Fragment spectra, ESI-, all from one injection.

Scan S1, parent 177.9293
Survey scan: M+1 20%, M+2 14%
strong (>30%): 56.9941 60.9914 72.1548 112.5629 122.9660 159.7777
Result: Reads as inorganic or metal-containing ion. This scan alone may not settle the call. (p = 0.78). Retention 18.9 min. Collision energy 35.

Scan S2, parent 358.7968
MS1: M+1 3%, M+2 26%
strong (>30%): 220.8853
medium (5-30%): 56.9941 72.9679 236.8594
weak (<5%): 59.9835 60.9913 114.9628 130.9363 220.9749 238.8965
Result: Reads as inorganic or metal-containing ion. (p = 0.80). Retention 18.9 min. Collision energy 35.

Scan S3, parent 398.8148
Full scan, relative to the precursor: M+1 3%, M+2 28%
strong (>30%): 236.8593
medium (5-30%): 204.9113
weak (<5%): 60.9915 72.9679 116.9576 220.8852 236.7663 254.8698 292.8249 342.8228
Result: Reads as inorganic or metal-containing ion. (p = 0.80). Retention 18.9 min. Collision energy 35.

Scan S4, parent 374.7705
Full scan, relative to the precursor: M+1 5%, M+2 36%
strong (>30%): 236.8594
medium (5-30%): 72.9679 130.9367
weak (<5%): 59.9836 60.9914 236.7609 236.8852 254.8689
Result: Reads as inorganic or metal-containing ion. (p = 0.80). Retention 18.9 min. Collision energy 35.

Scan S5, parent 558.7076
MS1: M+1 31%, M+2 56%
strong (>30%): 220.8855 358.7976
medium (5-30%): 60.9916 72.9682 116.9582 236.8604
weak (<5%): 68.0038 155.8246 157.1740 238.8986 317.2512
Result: Reads as inorganic or metal-containing ion. (p = 0.80). Retention 19.0 min. Collision energy 35.

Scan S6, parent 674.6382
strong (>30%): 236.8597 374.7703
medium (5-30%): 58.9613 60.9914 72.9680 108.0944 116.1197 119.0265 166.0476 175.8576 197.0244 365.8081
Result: Reads as inorganic or metal-containing ion. (p = 0.80). Retention 19.0 min. Collision energy 35.

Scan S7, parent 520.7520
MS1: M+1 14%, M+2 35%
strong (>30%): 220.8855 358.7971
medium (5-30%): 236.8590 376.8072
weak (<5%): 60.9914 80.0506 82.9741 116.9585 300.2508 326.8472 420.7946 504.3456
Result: Reads as inorganic or metal-containing ion. (p = 0.80). Retention 19.0 min. Collision energy 35.

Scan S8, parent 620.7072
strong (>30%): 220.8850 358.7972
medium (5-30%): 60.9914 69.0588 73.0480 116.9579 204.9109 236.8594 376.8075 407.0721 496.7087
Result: Reads as inorganic or metal-containing ion. (p = 0.65). Retention 19.1 min. Collision energy 35.

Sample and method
Organism or sample type: Mus musculus
Acquired on: Thermo Q Exactive Orbitrap
Time: embryonic day 18
Genotype: wild type dam
Treatment: 13C-glucose infusion of dam for 3 hours
Health: normal pregnancy (euglycemic)
Material: fetal brain
Dataset: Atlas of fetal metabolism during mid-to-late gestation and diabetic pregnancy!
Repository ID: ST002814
